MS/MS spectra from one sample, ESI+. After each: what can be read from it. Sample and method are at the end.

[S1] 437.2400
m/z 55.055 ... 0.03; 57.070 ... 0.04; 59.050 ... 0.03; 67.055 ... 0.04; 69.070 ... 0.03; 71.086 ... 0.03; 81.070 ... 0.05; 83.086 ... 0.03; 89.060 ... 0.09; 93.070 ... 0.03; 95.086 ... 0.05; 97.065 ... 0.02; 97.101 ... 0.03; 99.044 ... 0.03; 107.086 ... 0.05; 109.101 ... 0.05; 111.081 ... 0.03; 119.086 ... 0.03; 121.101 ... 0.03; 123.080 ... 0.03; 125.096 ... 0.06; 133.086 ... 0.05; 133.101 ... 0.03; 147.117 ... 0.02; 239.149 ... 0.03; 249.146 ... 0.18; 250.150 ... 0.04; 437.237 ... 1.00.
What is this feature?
By mass alone: 95.086 C7H11+, 89.060 C4H9O2+, 81.070 C6H9+. Often a marker: 89.060 (polyethylene glycol unit); isomers are possible. Tentative formulas, best first: C21H33N4O6+, score 0.09. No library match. Elutes at 3.4 min.

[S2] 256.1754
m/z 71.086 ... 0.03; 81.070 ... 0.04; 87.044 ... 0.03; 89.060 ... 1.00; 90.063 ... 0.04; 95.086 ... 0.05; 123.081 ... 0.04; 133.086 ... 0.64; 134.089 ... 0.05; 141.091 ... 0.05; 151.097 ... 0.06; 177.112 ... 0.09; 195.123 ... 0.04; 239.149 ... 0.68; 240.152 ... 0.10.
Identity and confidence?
Losses from the precursor: NH3 to 239.149. Fragment formulas: 239.149 C10H23O6+, 151.097 C6H15O4+, 141.091 C8H13O2+, 123.081 C8H11O+, 95.086 C7H11+, 89.060 C4H9O2+. Likely pentaethylene glycol, OCCOCCOCCOCCOCCO (C10H22O6, [M+NH4]+). Likely class: Organooxygen compounds. Confidence 0.89. Elutes at 3.8 min.
Structure candidates for C10H22O6 [M+NH4]+, most likely first: 89% pentaethylene glycol, OCCOCCOCCOCCOCCO; 11% none of these

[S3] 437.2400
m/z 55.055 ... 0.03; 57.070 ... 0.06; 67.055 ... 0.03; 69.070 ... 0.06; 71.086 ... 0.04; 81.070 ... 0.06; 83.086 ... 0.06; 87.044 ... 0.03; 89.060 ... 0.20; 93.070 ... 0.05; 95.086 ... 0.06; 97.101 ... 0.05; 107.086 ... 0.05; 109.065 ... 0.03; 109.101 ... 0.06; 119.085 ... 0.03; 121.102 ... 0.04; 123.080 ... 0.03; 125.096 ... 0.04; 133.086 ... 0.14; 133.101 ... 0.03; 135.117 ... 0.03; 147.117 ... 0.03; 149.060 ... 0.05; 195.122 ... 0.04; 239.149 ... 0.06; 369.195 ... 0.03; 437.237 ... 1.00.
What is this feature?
By mass alone: 95.086 C7H11+, 89.060 C4H9O2+, 69.070 C5H9+. Often a marker: 89.060 (polyethylene glycol unit); isomers are possible. Tentative formulas, best first: C20H37O10+, score 0.24. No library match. Elutes at 3.8 min.

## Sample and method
Species: Homo sapiens
Mass spectrometer: Q Exactive
Method: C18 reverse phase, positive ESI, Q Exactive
Material: feces
Extract: ethanol-water (9:1)
Repository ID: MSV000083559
